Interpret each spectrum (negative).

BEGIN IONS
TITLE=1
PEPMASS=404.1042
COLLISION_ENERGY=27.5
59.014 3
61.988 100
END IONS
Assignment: Best ion formula, uncertain: C12H22NO14-. (p = 0.52).

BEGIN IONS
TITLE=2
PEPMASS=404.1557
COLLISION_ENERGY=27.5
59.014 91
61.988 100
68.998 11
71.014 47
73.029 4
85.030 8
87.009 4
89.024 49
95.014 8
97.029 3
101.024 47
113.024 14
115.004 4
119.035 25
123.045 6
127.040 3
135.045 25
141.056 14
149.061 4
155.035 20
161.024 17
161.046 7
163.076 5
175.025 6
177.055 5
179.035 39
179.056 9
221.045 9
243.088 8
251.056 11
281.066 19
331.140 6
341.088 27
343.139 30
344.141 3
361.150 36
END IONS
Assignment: Precursor loses HNCO to 361.150. Ranked ion formulas (unconfirmed): C17H26NO10- 0.80. Under C17H26NO10-: assigned ions: 361.150 C16H25O9-, 343.139 C16H23O8-, 341.088 C15H17O9-, 331.140 C15H23O8-, 243.088 C11H15O6-, 179.056 C6H11O6-, 179.035 C9H7O4-, 175.025 C6H7O6-, 163.076 C10H11O2-, 161.046 C6H9O5-, 161.024 C9H5O3-, 155.035 C7H7O4-, 149.061 C9H9O2-, 141.056 C7H9O3-, 135.045 C8H7O2-, 123.045 C7H7O2-, 119.035 C4H7O4-, 115.004 C4H3O4-, 113.024 C5H5O3-, 101.024 C4H5O3-, 95.014 C5H3O2-, 89.024 C3H5O3-, 87.009 C3H3O3-, 85.030 C4H5O2-, 71.014 C3H3O2-, 68.998 C3HO2-, 59.014 C2H3O2-.

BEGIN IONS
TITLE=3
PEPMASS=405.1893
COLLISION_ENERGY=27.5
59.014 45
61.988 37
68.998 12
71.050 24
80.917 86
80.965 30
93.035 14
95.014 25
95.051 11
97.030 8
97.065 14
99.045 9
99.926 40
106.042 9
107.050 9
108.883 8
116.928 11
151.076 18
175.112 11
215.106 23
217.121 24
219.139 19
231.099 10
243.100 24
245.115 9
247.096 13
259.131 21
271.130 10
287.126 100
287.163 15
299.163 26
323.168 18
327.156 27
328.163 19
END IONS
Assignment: Precursor loses C6H10O4 to 259.131. Fragments with one fitting formula: 107.050 C7H7O-, 99.045 C5H7O2-, 97.030 C5H5O2-, 95.051 C6H7O-, 95.014 C5H3O2-, 93.035 C6H5O-, 71.050 C4H7O-, 59.014 C2H3O2-.

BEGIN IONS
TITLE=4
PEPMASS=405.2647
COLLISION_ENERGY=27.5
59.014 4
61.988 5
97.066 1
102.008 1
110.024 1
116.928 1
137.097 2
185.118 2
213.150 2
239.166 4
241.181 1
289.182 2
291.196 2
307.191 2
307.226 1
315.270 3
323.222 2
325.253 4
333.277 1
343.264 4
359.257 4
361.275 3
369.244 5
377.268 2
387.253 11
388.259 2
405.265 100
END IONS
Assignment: The ion is C24H37O5-.

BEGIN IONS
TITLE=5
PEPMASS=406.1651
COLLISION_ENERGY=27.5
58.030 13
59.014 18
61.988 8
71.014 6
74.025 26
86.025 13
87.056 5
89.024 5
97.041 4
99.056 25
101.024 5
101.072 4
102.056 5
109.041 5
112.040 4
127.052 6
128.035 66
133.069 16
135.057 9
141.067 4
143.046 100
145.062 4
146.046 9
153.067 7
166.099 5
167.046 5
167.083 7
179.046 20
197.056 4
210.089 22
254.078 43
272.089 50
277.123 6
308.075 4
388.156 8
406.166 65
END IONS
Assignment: [M-H]- of C16H29N3O7S; a weak lead is CCCCCC(O)SCC(NC(=O)CCC(N)C(=O)O)C(=O)NCC(=O)O or something close to it. Class: Carboxylic acids and derivatives. (p = 0.52).
Annotated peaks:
m/z 406.166 precursor
m/z 388.156 C16H26N3O6S- (loss of H2O)
m/z 277.123 C11H21N2O4S- (loss of C5H7NO3)
m/z 272.089 C10H14N3O6- (loss of C6H14OS)
m/z 254.078 C10H12N3O5- (loss of C6H16O2S)
m/z 210.089 C9H12N3O3- (loss of C7H16O4S)
m/z 197.056 C8H9N2O4-
m/z 179.046 C8H7N2O3-
m/z 167.083 C8H11N2O2-
m/z 167.046 C7H7N2O3-
m/z 166.099 C8H12N3O-
m/z 153.067 C7H9N2O2-
m/z 146.046 C5H8NO4-
m/z 143.046 C5H7N2O3-
m/z 135.057 C7H7N2O-
m/z 133.069 C6H13OS-
m/z 128.035 C5H6NO3-
m/z 127.052 C5H7N2O2-
m/z 109.041 C5H5N2O-
m/z 102.056 C4H8NO2-
m/z 101.072 C4H9N2O-
m/z 101.024 C4H5O3-
m/z 99.056 C4H7N2O-
m/z 97.041 C4H5N2O-
m/z 89.024 C3H5O3-
m/z 87.056 C3H7N2O-
m/z 86.025 C3H4NO2-
m/z 74.025 C2H4NO2-
m/z 71.014 C3H3O2-
m/z 59.014 C2H3O2-
m/z 58.030 C2H4NO-

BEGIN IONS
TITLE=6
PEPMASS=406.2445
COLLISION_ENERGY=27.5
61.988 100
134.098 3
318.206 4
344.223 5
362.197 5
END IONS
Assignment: Ranked ion formulas (unconfirmed): C19H36NO8- 0.78.

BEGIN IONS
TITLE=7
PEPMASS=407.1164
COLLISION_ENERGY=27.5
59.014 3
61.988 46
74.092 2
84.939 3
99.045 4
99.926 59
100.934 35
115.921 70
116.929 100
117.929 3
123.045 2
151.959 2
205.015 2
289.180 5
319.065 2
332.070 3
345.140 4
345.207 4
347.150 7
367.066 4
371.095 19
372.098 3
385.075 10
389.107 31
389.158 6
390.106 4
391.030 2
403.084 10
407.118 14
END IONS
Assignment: Precursor loses H2O to 389.107, 2 H2O to 371.095.

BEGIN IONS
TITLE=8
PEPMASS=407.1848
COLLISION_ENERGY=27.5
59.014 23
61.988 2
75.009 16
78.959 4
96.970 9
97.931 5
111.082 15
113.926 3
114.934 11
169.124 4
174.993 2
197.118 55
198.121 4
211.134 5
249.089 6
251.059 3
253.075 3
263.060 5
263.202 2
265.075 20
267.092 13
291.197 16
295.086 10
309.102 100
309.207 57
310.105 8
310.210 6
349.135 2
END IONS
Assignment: Fragments with one fitting formula: 111.082 C7H11O-, 75.009 C2H3O3-, 59.014 C2H3O2-.

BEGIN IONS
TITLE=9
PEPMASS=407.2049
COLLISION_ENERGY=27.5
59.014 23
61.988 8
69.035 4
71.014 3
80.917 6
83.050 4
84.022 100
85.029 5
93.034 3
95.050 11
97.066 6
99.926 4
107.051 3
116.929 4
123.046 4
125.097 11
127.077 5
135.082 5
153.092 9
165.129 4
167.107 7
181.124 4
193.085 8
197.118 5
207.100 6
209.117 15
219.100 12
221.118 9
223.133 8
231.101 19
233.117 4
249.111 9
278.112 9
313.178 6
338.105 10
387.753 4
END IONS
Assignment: Fragments with one fitting formula: 153.092 C9H13O2-, 125.097 C8H13O-, 97.066 C6H9O-, 95.050 C6H7O-, 59.014 C2H3O2-.

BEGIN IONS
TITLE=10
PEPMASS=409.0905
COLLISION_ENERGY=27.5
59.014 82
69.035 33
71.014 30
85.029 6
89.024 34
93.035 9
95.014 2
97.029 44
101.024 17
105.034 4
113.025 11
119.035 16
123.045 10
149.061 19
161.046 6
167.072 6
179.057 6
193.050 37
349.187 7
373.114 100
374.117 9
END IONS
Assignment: [M+Cl]- of C16H22O10; probably Secologanic acid, C=CC1C(OC2OC(CO)C(O)C(O)C2O)OC=C2C(=O)OC(O)CC21 or a near isomer. (p = 0.79).
Chance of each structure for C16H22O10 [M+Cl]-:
Secologanic acid, C=CC1C(OC2OC(CO)C(O)C(O)C2O)OC=C2C(=O)OC(O)CC21 0.44
Secologanate, C=CC1C(OC2OC(CO)C(O)C(O)C2O)OC=C(C(=O)O)C1CC=O 0.11
something else 0.45
Annotated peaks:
m/z 373.114 C16H21O10- (loss of HCl)
m/z 193.050 C10H9O4-
m/z 179.057 C6H11O6-
m/z 167.072 C9H11O3-
m/z 161.046 C6H9O5-
m/z 149.061 C9H9O2-
m/z 123.045 C7H7O2-
m/z 119.035 C4H7O4-
m/z 113.025 C5H5O3-
m/z 101.024 C4H5O3-
m/z 97.029 C5H5O2-
m/z 93.035 C6H5O-
m/z 89.024 C3H5O3-
m/z 85.029 C4H5O2-
m/z 71.014 C3H3O2-
m/z 69.035 C4H5O-
m/z 59.014 C2H3O2-

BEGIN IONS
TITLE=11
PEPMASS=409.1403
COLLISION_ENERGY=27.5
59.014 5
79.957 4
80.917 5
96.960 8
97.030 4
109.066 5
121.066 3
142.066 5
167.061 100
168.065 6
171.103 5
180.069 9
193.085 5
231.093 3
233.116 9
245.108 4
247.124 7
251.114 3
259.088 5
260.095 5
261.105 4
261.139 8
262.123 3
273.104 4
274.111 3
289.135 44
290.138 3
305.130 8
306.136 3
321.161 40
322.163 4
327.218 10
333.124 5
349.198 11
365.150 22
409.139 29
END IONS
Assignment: Best ion formula, uncertain: C22H21N2O6-. (p = 0.63).
Chance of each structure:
COc1cc(C2Nc3cccc4cccc(c34)N2)cc(OC)c1OC(C)=O as [M+HCOO]- 0.30
COc1cccc(OC)c1-c1cc(C(=O)O)nn1-c1ccc(C(=O)O)c(C(C)C)c1 as [M-H]- 0.04
something else 0.66
Annotated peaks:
m/z 409.139 precursor
m/z 365.150 C21H21N2O4- (loss of CO2)
m/z 333.124 C20H17N2O3- (loss of C2H4O3)
m/z 321.161 C20H21N2O2- (loss of C2O4)
m/z 305.130 C19H17N2O2- (loss of C3H4O4)
m/z 289.135 C19H17N2O- (loss of C3H4O5)
m/z 273.104 C18H13N2O- (loss of C4H8O5)
m/z 261.139 C18H17N2- (loss of C4H4O6)
m/z 259.088 C17H11N2O- (loss of C5H10O5)
m/z 247.124 C17H15N2- (loss of C5H6O6)
m/z 167.061 C11H7N2-
m/z 142.066 C10H8N-
m/z 109.066 C7H9O-
m/z 97.030 C5H5O2-
m/z 59.014 C2H3O2-

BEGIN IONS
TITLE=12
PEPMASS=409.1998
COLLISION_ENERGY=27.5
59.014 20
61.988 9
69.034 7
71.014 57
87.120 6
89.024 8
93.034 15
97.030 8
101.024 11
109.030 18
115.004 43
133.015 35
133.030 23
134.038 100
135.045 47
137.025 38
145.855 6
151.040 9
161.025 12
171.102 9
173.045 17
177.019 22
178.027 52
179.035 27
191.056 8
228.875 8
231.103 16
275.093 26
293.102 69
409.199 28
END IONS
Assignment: Fragments with one fitting formula: 115.004 C4H3O4-, 109.030 C6H5O2-, 101.024 C4H5O3-, 97.030 C5H5O2-, 93.034 C6H5O-, 71.014 C3H3O2-, 69.034 C4H5O-, 59.014 C2H3O2-.

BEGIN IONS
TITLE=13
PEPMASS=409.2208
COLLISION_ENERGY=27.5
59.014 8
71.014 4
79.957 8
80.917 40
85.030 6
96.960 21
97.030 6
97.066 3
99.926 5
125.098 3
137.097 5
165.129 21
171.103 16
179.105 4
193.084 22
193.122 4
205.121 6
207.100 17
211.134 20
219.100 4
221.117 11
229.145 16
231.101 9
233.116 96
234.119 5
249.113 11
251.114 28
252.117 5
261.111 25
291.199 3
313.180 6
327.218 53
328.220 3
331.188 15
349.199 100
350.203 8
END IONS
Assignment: Precursor loses C2H4O2 to 349.199. Fragments with one fitting formula: 171.103 C9H15O3-, 165.129 C11H17O-, 137.097 C9H13O-, 97.030 C5H5O2-, 85.030 C4H5O2-, 59.014 C2H3O2-.

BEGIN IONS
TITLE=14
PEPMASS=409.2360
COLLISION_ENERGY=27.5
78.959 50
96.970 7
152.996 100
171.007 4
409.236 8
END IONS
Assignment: Probably LPA 16:0, C19H39O7P, as [M-H]-. (p = 0.84).
Annotated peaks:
m/z 409.236 precursor
m/z 152.996 C3H6O5P-
m/z 96.970 H2O4P-
m/z 78.959 O3P-

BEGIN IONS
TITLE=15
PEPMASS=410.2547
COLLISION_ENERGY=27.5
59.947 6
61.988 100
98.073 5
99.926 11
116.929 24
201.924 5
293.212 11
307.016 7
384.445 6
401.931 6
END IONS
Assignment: Best ion formula, uncertain: C22H36NO6-. (p = 0.80).
Annotated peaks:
m/z 293.212 C18H29O3- (loss of C4H7NO3)

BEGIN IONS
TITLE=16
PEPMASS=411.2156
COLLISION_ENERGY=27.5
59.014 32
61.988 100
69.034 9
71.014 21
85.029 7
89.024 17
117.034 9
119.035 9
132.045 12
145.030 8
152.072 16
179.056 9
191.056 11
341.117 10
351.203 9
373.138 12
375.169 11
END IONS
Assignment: Fragments with one fitting formula: 152.072 C8H10NO2-, 119.035 C4H7O4-, 89.024 C3H5O3-, 85.029 C4H5O2-, 71.014 C3H3O2-, 59.014 C2H3O2-.
